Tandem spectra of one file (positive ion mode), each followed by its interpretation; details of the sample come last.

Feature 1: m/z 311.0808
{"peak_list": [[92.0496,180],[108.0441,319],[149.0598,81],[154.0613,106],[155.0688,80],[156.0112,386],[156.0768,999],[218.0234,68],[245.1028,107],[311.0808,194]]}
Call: [M+H]+ of C12H14N4O4S, probably Sulfadimethoxine, COc1cc(NS(=O)(=O)c2ccc(N)cc2)nc(OC)n1. Likely class: Benzene and substituted derivatives. Confidence 0.78. Elutes at 3.9 min.
Chance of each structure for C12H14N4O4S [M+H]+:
  Sulfadimethoxine, COc1cc(NS(=O)(=O)c2ccc(N)cc2)nc(OC)n1 0.78
  sulphamoprine, COc1cc(OC)nc(NS(=O)(=O)c2ccc(N)cc2)n1 0.09
  Sulfadoxine, COc1ncnc(NS(=O)(=O)c2ccc(N)cc2)c1OC 0.05
  not listed 0.08

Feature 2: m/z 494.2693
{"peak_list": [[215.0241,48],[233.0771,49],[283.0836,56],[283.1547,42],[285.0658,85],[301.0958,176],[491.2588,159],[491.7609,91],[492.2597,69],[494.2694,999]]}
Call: Ion formula probably C24H41NNaO8+. Another ion of the same compound would help confirm this. Elutes at 3.9 min.

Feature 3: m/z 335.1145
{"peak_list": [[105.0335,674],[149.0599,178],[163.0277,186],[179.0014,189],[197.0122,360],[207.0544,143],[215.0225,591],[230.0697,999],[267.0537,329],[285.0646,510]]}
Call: Reads as metal adduct ion. Confidence 0.66. Elutes at 3.7 min.

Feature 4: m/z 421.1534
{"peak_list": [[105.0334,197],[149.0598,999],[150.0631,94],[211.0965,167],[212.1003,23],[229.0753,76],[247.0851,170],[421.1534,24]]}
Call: Formula candidates: C19H25N4O5S+ (score 0.15, explains 100%). Elutes at 3.8 min.

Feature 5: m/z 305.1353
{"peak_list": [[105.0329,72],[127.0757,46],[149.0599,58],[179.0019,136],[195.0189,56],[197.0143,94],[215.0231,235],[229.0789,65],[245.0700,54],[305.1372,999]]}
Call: Ion formula probably C15H22NaO5+. This scan alone may not settle the call. Elutes at 3.8 min.

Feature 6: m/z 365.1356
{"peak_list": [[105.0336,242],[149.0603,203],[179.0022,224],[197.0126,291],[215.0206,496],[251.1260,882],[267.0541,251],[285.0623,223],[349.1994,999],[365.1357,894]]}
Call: Ion formula probably C20H22NaO5+. This scan alone may not settle the call. Elutes at 3.8 min.

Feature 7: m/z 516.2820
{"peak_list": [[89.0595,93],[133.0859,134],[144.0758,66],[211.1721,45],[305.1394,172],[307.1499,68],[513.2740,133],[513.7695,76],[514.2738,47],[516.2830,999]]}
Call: Fragments with one fitting formula: 89.0595 C4H9O2+. Elutes at 3.9 min.

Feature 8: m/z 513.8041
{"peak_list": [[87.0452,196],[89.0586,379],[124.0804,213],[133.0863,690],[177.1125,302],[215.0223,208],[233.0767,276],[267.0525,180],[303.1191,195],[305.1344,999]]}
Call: Fragments with one fitting formula: 89.0586 C4H9O2+, 87.0452 C4H7O2+. Elutes at 3.9 min.

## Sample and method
Organism: Homo sapiens
Instrument: maXis
Preparation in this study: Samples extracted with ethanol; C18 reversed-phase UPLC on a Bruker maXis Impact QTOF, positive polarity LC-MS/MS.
Clinical group: healthy late preterm infant
Method: C18 RP-UPLC maXis Impact positive mode
Material: skin swab
Accession: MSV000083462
